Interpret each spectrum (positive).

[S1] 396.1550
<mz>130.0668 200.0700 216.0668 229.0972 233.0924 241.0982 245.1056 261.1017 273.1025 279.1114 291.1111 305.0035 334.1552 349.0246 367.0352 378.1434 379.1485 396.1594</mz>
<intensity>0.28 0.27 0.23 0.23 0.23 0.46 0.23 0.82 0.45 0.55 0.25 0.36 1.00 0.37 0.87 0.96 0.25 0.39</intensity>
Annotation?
Likely formula C21H21N3O5 ([M+H]+, ion C21H22N3O5+). Confidence 0.89. tR 7.9 min.
Fragment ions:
  200.0700: C12H10NO2+
  229.0972: C13H13N2O2+
  233.0924: C12H13N2O3+
  241.0982: C14H13N2O2+
  245.1056: C14H15NO3+•
  261.1017: C17H13N2O+
  273.1025: C18H13N2O+
  279.1114: C14H17NO5+•
  291.1111: C15H17NO5+•
  334.1552: C20H20N3O2+ (loss of CH2O3)
  396.1594: C21H22N3O5+ precursor

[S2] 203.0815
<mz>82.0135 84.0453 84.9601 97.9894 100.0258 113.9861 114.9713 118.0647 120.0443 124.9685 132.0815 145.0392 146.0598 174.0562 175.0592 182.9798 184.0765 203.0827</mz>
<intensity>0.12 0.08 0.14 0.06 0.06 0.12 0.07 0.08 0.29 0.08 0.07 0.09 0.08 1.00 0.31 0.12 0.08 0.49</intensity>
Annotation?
Tentative composition C11H11N2O2+. tR 8.8 min.

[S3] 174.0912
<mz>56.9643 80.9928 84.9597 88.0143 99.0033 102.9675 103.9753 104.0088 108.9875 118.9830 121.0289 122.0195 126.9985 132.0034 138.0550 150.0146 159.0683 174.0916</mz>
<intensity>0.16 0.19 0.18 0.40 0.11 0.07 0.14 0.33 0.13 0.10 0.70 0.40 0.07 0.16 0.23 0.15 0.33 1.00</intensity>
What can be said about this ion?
Tentative composition C11H12NO+. Much of the strong signal is not assigned to this ion. tR 8.6 min.

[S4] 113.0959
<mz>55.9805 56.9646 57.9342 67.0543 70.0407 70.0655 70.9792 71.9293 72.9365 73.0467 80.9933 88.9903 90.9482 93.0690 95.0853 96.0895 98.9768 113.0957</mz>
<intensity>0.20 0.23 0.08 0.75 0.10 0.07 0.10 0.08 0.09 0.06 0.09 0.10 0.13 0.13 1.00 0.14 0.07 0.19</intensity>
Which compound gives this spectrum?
Ion formula C7H13O+; adduct and structure open. A better scan would help confirm this. Confidence 0.97. tR 9.0 min.
Candidates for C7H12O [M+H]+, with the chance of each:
  2-methylcyclohexanone, CC1CCCCC1=O 41%
  3-Cyclohexene-1-methanol, (R)-, OCC1CC=CCC1 5%
  6,6-dimethyl-2,3-dihydropyran, CC1(C)C=CCCO1 4%
  not listed 50%
Fragment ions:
  67.0543: C5H7+ (loss of C2H6O)
  95.0853: C7H11+ (loss of H2O)
  113.0957: C7H13O+ precursor

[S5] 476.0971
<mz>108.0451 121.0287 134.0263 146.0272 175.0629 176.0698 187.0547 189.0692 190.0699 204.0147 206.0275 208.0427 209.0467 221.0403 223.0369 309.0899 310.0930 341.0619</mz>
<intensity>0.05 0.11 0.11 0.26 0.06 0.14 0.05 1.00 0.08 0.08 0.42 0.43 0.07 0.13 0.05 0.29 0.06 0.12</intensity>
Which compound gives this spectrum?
Likely formula C18H25N3O6S3 ([M+H]+, ion C18H26N3O6S3+). Confidence 0.75. tR 8.4 min.
Fragment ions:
  108.0451: C6H6NO+
  121.0287: C7H5O2+
  134.0263: C4H8NO2S+
  146.0272: C5H8NO2S+
  176.0698: C10H10NO2+
  204.0147: C7H10NO2S2+
  206.0275: C10H8NO2S+
  208.0427: C10H10NO2S+
  223.0369: C10H11N2S2+
  309.0899: C14H17N2O4S+
  341.0619: C14H17N2O4S2+

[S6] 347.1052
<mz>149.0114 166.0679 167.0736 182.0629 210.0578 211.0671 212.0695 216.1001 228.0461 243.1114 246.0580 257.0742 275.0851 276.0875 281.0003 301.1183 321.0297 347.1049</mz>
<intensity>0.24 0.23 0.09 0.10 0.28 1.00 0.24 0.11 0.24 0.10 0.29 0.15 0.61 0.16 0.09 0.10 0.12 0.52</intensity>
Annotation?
Tentative composition C17H19N2O4S+. Confidence 0.87. tR 8.5 min.
Fragment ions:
  166.0679: C9H12NS+
  182.0629: C9H12NOS+
  210.0578: C10H12NO2S+
  211.0671: C10H13NO2S+•
  228.0461: C10H12O4S+•
  246.0580: C13H12NO2S+
  257.0742: C14H13N2OS+ (loss of C3H6O3)
  275.0851: C14H15N2O2S+ (loss of C3H4O2)
  301.1183: C16H17N2O4+ (loss of CH2S)
  347.1049: C17H19N2O4S+ precursor

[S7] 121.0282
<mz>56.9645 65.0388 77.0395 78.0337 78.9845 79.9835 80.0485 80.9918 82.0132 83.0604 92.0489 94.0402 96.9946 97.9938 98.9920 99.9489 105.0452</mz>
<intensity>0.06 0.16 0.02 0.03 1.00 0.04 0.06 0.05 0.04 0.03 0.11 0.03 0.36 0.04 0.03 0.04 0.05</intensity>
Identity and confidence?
Tentative composition C7H5O2+. Much of the strong signal is not assigned to this ion. tR 8.5 min.

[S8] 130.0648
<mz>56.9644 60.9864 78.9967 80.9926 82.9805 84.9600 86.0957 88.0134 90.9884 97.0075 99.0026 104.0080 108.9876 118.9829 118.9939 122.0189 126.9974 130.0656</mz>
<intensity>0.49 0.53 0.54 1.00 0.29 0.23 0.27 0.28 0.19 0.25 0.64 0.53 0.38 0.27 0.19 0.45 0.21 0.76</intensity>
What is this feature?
Tentative composition C9H8N+. This spectrum alone may not be enough to confirm it. Much of the strong signal is not assigned to this ion. tR 8.2 min.

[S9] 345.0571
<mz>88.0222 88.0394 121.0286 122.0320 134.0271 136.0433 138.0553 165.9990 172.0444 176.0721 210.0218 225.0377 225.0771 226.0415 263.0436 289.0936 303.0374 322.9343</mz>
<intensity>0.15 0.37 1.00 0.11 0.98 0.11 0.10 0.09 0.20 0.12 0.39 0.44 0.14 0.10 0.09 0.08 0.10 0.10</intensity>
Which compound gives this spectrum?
By mass alone: 138.0553 C7H8NO2+, 88.0394 C3H6NO2+. No formula scored well. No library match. tR 7.8 min.

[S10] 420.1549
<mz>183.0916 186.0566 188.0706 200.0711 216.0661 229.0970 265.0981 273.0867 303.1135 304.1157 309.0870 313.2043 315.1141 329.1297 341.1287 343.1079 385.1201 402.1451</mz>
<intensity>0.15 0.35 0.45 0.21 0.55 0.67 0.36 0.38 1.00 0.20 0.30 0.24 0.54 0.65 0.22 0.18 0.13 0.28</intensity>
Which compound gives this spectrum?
Likely formula C23H21N3O5 ([M+H]+, ion C23H22N3O5+). Confidence 0.87. tR 9.0 min.
Fragment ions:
  183.0916: C12H11N2+
  188.0706: C11H10NO2+
  200.0711: C12H10NO2+
  216.0661: C12H10NO3+
  229.0970: C13H13N2O2+
  265.0981: C16H13N2O2+
  273.0867: C14H13N2O4+
  303.1135: C19H15N2O2+
  309.0870: C17H13N2O4+
  315.1141: C20H15N2O2+
  329.1297: C21H17N2O2+ (loss of C2H5NO3)
  341.1287: C22H17N2O2+ (loss of CH5NO3)
  343.1079: C21H15N2O3+ (loss of C2H7NO2)
  385.1201: C23H17N2O4+ (loss of H2O + NH3)
  402.1451: C23H20N3O4+ (loss of H2O)

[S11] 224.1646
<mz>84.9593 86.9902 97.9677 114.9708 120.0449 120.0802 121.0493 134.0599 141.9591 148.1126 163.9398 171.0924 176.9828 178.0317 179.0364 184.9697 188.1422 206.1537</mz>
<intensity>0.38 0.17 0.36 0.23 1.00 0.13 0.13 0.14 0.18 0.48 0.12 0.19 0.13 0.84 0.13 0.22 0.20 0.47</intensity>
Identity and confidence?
Ion formula C13H22NO2+; adduct and structure open. Much of the strong signal is not assigned to this ion. tR 8.4 min.

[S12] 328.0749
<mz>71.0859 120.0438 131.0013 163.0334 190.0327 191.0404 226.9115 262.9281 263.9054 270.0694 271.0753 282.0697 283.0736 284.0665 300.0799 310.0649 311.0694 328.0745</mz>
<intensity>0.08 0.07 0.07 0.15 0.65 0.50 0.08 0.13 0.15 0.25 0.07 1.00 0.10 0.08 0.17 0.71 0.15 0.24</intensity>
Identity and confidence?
Likely formula C16H13N3O3S ([M+H]+, ion C16H14N3O3S+). Confidence 0.83. tR 8.9 min.
Candidates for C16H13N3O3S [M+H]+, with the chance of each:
  CC(SCc1cc(=O)n2c([nH]c3ccccc32)c1C#N)C(=O)O 29%
  not listed 71%
Fragment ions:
  120.0438: C7H6NO+
  163.0334: C8H7N2S+
  191.0404: C10H9NOS+•
  270.0694: C14H12N3OS+ (loss of C2H2O2)
  282.0697: C15H12N3OS+ (loss of CH2O2)
  300.0799: C15H14N3O2S+ (loss of CO)
  310.0649: C16H12N3O2S+ (loss of H2O)
  328.0745: C16H14N3O3S+ precursor

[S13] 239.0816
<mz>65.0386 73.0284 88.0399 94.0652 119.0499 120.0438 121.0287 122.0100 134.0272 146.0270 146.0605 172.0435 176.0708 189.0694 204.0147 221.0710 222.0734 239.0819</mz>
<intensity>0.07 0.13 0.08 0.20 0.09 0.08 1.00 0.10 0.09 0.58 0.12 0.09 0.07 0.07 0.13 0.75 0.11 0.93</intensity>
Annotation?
Likely formula C14H10N2O2 ([M+H]+, ion C14H11N2O2+). Confidence 0.77. tR 8.5 min.
Fragment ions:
  65.0386: C5H5+
  73.0284: C3H5O2+
  119.0499: C8H7O+
  120.0438: C7H6NO+
  121.0287: C7H5O2+
  146.0605: C9H8NO+ (loss of C5H3NO)
  221.0710: C14H9N2O+ (loss of H2O)
  239.0819: C14H11N2O2+ precursor

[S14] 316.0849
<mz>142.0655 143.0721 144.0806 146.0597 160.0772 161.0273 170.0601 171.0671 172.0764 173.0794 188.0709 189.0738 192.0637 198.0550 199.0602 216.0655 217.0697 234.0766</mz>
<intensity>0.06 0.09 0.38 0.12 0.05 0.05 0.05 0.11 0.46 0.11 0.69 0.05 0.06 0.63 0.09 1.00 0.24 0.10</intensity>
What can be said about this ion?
By mass alone: 144.0806 C10H10N+, 142.0655 C10H8N+. Candidate ion formulas, none certain: C13H18NO6S+ 0.14. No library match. tR 8.3 min.

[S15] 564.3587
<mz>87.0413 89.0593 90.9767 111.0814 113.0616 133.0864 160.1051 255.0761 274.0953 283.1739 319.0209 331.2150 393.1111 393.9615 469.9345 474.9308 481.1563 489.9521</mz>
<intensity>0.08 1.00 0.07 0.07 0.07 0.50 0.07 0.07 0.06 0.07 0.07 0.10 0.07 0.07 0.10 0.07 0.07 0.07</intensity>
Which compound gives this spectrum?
[M+NH4]+ of C24H50O13, probably dodecaethylene glycol, OCCOCCOCCOCCOCCOCCOCCOCCOCCOCCOCCOCCO. Class: Organooxygen compounds. Confidence 0.83. tR 8.0 min.
Candidates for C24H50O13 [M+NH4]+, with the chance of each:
  dodecaethylene glycol, OCCOCCOCCOCCOCCOCCOCCOCCOCCOCCOCCOCCO 83%
  not listed 17%
Fragment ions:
  89.0593: C4H9O2+ (piece *CCOCCO)
  111.0814: C7H11O+
  133.0864: C6H13O3+ (piece *CCOCCOCCO)

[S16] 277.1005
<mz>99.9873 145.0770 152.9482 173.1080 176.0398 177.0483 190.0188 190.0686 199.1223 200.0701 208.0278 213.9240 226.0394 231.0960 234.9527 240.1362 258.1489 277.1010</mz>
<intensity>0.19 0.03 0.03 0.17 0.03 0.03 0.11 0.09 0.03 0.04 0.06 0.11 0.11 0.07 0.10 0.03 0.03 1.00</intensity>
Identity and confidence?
Precursor loses CH2O2 to 231.0960. By mass alone: 173.1080 C11H13N2+. No formula scored well. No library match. tR 8.2 min.

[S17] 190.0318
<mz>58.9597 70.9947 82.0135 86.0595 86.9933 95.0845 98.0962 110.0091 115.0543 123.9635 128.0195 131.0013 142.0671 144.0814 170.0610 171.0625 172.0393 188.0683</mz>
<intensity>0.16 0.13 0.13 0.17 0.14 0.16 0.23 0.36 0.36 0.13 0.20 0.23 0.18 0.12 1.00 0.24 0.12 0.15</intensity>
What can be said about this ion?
Tentative composition C10H8NOS+. This spectrum alone may not be enough to confirm it. Much of the strong signal is not assigned to this ion. tR 7.9 min.

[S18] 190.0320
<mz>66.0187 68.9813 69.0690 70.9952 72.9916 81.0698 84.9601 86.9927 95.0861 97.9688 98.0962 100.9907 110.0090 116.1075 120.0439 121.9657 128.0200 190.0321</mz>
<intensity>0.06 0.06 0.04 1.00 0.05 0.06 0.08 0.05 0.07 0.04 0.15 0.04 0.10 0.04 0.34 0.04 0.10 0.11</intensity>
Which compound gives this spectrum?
Tentative composition C10H8NOS+. Possibly formed in the source. Confidence 0.64. tR 8.7 min.
Fragment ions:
  70.9952: C3H3S+
  120.0439: C7H6NO+ (loss of C3H2S)

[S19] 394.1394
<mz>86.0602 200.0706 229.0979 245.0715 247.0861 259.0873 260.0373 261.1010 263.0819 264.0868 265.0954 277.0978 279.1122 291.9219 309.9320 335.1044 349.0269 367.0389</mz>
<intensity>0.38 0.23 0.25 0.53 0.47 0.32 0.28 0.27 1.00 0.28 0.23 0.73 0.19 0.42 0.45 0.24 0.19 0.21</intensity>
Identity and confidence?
Likely formula C21H19N3O5 ([M+H]+, ion C21H20N3O5+). Confidence 0.81. tR 8.6 min.
Fragment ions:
  86.0602: C4H8NO+
  200.0706: C12H10NO2+
  229.0979: C13H13N2O2+
  245.0715: C16H9N2O+
  247.0861: C16H11N2O+
  259.0873: C17H11N2O+
  263.0819: C16H11N2O2+
  265.0954: C13H15NO5+•
  277.0978: C17H13N2O2+
  279.1122: C17H15N2O2+

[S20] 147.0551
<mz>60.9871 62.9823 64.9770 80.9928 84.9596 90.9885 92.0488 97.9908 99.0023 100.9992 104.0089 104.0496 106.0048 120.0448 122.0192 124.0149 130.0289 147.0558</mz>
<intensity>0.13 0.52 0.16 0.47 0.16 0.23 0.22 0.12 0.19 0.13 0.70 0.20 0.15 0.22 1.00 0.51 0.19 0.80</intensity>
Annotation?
Likely formula C8H6N2O ([M+H]+, ion C8H7N2O+). Much of the strong signal is not assigned to this ion. tR 9.2 min.

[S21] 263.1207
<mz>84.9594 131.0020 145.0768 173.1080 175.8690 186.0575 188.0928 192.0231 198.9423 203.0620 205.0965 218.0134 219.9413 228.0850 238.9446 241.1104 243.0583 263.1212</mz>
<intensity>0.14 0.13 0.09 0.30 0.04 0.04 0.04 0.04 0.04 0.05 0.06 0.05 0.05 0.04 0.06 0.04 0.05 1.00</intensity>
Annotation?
Precursor loses H2O + NH3 to 228.0850. By mass alone: 173.1080 C11H13N2+, 145.0768 C9H9N2+. No formula scored well. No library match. tR 8.7 min.

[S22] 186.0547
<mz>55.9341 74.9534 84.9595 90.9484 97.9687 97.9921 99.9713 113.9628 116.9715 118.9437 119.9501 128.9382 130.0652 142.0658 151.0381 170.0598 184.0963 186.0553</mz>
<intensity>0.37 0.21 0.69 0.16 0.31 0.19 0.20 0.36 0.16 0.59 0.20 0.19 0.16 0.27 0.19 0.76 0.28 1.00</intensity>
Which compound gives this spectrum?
Tentative composition C11H8NO2+. Much of the strong signal is not assigned to this ion. tR 8.0 min.

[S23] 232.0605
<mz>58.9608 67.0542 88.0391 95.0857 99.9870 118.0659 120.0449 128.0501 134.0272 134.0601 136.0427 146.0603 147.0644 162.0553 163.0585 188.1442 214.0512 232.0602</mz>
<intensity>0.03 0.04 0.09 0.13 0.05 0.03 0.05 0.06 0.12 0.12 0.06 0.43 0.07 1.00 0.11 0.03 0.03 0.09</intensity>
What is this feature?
Tentative composition C12H10NO4+. Confidence 0.82. tR 9.1 min.
Fragment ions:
  120.0449: C7H6NO+
  128.0501: C9H6N+
  134.0601: C8H8NO+ (loss of C4H2O3)
  146.0603: C9H8NO+ (loss of C3H2O3)
  162.0553: C9H8NO2+ (loss of C3H2O2)
  232.0602: C12H10NO4+ precursor

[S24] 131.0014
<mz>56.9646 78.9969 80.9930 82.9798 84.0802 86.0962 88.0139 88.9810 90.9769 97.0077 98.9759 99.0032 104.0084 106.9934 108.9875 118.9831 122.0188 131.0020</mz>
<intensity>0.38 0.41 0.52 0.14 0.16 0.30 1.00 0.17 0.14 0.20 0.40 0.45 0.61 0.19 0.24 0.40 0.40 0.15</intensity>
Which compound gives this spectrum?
Precursor loses CH4O to 98.9759. No formula scored well. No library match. tR 8.5 min.

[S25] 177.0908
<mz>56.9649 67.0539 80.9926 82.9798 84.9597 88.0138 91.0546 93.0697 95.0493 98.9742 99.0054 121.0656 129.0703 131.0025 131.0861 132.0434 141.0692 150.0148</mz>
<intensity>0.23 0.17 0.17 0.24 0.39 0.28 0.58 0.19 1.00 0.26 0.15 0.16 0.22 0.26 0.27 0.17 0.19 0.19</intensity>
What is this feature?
Ion formula C11H13O2+; adduct and structure open. Much of the strong signal is not assigned to this ion. tR 8.3 min.

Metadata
Organism or sample type: Pseudomonas aeruginosa
Acquired on: maXis
Preparation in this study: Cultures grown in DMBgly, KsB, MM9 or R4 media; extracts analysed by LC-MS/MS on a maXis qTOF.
This injection: strain: TUEPA; medium: DMBgly
Data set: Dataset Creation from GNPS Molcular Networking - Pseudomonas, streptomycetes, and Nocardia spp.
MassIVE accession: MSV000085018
